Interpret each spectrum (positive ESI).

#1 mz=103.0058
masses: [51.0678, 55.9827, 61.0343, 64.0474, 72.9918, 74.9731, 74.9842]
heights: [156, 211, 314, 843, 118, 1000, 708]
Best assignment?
Reads as inorganic or metal-containing ion. A better scan would help confirm this. Confidence 0.78. RT 0.6 min.

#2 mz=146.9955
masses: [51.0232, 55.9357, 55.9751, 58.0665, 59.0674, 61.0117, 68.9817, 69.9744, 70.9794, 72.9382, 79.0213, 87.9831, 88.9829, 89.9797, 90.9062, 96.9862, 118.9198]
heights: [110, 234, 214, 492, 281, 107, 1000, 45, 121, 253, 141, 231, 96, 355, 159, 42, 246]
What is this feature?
Reads as inorganic or metal-containing ion. A better scan would help confirm this. Confidence 0.78. RT 0.6 min.

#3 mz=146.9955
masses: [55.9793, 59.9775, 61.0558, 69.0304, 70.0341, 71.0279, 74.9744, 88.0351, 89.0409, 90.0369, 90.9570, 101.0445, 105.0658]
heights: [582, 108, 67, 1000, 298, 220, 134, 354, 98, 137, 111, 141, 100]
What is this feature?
Reads as inorganic or metal-containing ion. A better scan would help confirm this. Confidence 0.71. RT 0.6 min.

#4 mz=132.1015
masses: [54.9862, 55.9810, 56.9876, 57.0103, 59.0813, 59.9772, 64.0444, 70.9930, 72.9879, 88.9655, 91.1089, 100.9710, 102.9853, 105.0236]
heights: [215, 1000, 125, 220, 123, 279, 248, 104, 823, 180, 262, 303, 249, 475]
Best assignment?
The ion is C6H14NO2+. Much of the strong signal is not assigned to this ion. RT 0.6 min.

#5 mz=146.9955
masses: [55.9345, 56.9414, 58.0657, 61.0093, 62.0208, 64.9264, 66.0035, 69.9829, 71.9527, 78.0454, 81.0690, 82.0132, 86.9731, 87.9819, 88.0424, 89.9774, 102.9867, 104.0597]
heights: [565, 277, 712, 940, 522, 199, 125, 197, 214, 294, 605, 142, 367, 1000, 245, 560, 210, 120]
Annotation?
Reads as inorganic or metal-containing ion. A better scan would help confirm this. Confidence 0.78. RT 0.6 min.

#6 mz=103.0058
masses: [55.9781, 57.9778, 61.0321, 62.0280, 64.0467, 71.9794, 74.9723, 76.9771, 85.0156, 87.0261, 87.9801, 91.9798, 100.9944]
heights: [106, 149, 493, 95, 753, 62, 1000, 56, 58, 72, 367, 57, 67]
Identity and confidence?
Reads as inorganic or metal-containing ion. A better scan would help confirm this. Confidence 0.78. RT 0.6 min.

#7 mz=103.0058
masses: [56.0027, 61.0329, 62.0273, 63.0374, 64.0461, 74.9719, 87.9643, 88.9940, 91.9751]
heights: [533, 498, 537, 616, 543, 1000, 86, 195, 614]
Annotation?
Reads as inorganic or metal-containing ion. A better scan would help confirm this. Confidence 0.77. RT 0.6 min.

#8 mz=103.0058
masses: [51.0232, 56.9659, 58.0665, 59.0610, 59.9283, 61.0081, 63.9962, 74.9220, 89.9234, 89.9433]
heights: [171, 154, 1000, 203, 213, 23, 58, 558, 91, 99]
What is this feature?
Reads as inorganic or metal-containing ion. A better scan would help confirm this. Confidence 0.73. RT 0.6 min.

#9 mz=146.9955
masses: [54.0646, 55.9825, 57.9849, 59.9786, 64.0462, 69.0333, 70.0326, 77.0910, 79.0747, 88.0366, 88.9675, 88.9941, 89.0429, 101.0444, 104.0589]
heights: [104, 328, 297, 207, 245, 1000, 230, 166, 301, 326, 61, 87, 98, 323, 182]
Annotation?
Best ion formula, uncertain: C4H4ClN2O2+. A better scan would help confirm this. Much of the strong signal is not assigned to this ion. RT 0.6 min.

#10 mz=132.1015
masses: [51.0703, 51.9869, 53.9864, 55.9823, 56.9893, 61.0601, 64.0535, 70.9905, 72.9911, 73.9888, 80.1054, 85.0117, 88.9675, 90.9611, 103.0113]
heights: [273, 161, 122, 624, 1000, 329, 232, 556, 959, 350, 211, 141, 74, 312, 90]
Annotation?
The ion is C6H14NO2+. Much of the strong signal is not assigned to this ion. RT 0.6 min.

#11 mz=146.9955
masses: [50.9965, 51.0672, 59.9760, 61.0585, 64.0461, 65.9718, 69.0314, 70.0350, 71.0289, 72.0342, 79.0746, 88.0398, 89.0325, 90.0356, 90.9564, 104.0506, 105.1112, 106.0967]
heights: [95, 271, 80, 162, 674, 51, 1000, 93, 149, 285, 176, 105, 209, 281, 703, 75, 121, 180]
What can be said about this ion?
Reads as inorganic or metal-containing ion. A better scan would help confirm this. Confidence 0.75. RT 0.6 min.

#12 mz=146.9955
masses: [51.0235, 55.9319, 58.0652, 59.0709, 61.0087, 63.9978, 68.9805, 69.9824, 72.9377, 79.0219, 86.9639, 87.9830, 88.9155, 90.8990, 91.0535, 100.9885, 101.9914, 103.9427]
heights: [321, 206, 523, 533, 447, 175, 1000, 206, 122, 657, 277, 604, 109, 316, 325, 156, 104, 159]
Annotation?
Reads as inorganic or metal-containing ion. A better scan would help confirm this. Confidence 0.78. RT 0.6 min.

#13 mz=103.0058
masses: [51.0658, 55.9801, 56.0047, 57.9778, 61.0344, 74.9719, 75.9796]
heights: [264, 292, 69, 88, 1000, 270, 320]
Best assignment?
Reads as inorganic or metal-containing ion. A better scan would help confirm this. Confidence 0.78. RT 0.6 min.

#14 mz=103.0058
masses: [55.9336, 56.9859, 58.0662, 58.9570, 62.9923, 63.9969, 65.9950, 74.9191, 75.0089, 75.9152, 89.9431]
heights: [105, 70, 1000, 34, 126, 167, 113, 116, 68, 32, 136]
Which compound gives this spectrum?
No confident match or formula. RT 0.6 min.

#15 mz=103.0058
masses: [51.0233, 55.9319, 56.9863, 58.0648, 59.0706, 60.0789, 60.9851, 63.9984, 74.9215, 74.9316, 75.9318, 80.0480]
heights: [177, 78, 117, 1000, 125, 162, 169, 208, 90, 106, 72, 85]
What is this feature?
Unknown. RT 0.6 min.

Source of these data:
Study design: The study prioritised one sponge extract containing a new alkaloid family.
Run type: standard
Method: UPLC-QTOF MS/MS, Agilent 6545
Dataset: Marine Specimens Lab
